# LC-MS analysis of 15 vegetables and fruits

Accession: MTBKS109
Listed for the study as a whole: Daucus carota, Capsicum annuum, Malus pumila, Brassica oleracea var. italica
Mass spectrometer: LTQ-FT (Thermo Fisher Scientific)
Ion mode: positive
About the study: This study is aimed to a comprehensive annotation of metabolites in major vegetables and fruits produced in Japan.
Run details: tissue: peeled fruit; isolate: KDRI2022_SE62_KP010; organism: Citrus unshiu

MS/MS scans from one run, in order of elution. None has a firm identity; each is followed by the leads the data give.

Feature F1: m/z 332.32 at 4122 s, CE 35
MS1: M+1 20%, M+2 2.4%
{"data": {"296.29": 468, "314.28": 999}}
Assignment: Tentative composition C19H42NO3+. This spectrum alone may not be enough to confirm it.

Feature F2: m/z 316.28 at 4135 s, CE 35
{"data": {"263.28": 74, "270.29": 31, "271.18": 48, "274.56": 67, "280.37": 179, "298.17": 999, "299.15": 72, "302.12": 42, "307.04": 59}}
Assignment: Tentative composition C18H38NO3+. This spectrum alone may not be enough to confirm it.

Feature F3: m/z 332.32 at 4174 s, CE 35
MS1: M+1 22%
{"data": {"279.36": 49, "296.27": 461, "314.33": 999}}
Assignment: Tentative composition C19H42NO3+. This spectrum alone may not be enough to confirm it.

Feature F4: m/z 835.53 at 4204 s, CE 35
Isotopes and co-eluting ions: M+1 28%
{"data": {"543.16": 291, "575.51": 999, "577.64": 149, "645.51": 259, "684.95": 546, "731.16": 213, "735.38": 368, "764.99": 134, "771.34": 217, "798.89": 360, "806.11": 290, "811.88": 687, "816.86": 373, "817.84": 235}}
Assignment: Tentative composition C48H76NaO10+. This spectrum alone may not be enough to confirm it.

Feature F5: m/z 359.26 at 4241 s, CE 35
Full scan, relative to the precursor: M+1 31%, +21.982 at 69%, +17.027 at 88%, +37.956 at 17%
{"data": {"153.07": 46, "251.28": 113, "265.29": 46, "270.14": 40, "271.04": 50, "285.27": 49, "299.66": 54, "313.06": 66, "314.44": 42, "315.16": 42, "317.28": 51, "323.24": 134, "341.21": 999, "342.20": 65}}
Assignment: Tentative composition C23H35O3+. This spectrum alone may not be enough to confirm it.

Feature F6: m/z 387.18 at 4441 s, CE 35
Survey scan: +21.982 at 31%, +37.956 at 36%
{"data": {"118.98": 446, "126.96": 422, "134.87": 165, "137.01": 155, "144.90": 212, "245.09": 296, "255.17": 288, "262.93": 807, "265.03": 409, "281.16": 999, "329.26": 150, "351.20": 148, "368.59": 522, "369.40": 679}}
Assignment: Tentative composition C22H27O6+. This spectrum alone may not be enough to confirm it.

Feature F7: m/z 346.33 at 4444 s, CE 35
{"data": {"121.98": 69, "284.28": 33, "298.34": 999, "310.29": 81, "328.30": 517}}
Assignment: Tentative composition C20H44NO3+. This spectrum alone may not be enough to confirm it.

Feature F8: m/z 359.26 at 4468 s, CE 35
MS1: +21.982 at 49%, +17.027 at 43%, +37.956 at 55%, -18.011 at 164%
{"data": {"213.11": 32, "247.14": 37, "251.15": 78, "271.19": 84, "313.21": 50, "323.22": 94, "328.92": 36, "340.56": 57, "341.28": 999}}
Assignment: Tentative composition C23H35O3+. This spectrum alone may not be enough to confirm it.

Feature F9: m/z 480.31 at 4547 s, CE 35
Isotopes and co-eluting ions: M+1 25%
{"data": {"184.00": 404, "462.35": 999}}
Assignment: Tentative composition C23H47NO7P+. This spectrum alone may not be enough to confirm it.

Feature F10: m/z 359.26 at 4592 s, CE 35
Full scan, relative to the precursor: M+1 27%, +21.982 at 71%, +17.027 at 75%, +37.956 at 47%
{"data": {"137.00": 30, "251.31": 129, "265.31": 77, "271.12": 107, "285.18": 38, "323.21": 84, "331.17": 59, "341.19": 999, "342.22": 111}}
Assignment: Tentative composition C23H35O3+. This spectrum alone may not be enough to confirm it.

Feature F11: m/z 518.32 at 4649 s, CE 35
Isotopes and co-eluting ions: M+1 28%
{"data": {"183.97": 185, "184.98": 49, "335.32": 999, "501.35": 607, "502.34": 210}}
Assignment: Tentative composition C26H49NO7P+. This spectrum alone may not be enough to confirm it.

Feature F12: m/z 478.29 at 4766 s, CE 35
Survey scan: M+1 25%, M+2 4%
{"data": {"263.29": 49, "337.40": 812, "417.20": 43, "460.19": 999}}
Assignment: Tentative composition C23H45NO7P+. This spectrum alone may not be enough to confirm it.

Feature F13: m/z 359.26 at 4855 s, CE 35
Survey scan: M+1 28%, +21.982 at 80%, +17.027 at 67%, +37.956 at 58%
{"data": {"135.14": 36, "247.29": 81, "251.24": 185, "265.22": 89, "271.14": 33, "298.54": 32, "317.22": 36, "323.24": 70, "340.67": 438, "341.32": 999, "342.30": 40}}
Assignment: Tentative composition C23H35O3+. This spectrum alone may not be enough to confirm it.

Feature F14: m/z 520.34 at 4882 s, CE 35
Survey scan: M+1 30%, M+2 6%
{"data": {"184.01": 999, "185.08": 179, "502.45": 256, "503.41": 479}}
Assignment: Tentative composition C26H51NO7P+. This spectrum alone may not be enough to confirm it.

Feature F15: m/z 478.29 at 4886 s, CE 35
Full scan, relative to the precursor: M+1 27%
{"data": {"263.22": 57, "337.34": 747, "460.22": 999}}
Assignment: Tentative composition C23H45NO7P+. This spectrum alone may not be enough to confirm it.

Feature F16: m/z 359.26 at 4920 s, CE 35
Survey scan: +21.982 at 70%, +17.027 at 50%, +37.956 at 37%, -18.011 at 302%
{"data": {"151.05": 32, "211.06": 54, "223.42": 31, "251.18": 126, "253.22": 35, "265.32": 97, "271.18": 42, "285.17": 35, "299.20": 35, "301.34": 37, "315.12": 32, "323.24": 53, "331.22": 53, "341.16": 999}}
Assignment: Tentative composition C23H35O3+. This spectrum alone may not be enough to confirm it.

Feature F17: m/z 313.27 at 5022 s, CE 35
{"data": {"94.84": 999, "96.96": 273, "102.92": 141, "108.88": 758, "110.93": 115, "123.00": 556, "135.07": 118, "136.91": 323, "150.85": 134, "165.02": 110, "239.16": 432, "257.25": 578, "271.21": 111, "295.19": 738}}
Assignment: Tentative composition C19H37O3+. This spectrum alone may not be enough to confirm it.

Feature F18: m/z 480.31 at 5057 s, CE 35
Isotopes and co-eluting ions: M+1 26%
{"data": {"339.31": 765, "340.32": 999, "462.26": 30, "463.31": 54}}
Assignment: Tentative composition C23H47NO7P+. This spectrum alone may not be enough to confirm it.

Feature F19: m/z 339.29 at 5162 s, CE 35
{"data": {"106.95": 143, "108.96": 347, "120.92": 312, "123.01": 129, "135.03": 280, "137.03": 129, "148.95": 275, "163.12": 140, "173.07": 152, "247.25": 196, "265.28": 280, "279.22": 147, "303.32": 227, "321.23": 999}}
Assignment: Tentative composition C21H39O3+. This spectrum alone may not be enough to confirm it.

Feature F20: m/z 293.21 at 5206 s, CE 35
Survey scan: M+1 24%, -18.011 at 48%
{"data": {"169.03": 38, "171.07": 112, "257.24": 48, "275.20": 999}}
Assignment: Tentative composition C18H29O3+. This spectrum alone may not be enough to confirm it.

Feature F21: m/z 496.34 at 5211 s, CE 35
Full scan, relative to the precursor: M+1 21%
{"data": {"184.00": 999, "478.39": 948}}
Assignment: Tentative composition C24H51NO7P+. This spectrum alone may not be enough to confirm it.

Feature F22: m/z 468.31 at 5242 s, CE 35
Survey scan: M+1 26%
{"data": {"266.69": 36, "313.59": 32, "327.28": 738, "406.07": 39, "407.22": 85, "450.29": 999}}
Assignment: Tentative composition C22H47NO7P+. This spectrum alone may not be enough to confirm it.

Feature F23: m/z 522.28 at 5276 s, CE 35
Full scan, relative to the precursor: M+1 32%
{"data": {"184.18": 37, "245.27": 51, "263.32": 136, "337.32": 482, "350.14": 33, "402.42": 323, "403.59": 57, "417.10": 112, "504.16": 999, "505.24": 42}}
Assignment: Tentative composition C24H45NO9P+. This spectrum alone may not be enough to confirm it.

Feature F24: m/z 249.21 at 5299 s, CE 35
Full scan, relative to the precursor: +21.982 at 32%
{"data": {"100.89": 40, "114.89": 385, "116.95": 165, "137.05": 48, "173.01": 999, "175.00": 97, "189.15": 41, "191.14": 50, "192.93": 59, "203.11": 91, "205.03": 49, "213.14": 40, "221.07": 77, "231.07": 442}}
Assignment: Tentative composition C13H29O4+. This spectrum alone may not be enough to confirm it.

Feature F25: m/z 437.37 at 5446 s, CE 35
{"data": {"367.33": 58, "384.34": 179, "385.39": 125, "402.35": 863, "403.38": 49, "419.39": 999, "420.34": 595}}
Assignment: Tentative composition C26H49N2O3+. This spectrum alone may not be enough to confirm it.

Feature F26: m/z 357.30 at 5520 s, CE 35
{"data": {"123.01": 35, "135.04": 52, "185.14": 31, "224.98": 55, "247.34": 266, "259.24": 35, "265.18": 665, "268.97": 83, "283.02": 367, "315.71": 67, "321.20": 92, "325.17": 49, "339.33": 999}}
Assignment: Tentative composition C21H41O4+. This spectrum alone may not be enough to confirm it.

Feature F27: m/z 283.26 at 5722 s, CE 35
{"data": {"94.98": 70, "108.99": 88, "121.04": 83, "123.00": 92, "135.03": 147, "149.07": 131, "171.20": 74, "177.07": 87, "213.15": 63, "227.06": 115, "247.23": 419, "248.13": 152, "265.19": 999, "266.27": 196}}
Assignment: Tentative composition C18H35O2+. This spectrum alone may not be enough to confirm it.

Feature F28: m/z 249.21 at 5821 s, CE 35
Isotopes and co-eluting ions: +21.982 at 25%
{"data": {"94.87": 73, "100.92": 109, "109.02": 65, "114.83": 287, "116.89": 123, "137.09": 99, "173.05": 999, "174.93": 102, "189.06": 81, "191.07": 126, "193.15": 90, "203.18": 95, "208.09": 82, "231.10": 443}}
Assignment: Tentative composition C13H29O4+. This spectrum alone may not be enough to confirm it.

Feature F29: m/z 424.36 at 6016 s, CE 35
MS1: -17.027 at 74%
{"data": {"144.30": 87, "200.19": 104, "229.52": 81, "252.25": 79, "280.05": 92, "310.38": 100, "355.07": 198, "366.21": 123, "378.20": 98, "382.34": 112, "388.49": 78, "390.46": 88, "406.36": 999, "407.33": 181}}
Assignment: Tentative composition C22H50NO6+. This spectrum alone may not be enough to confirm it.
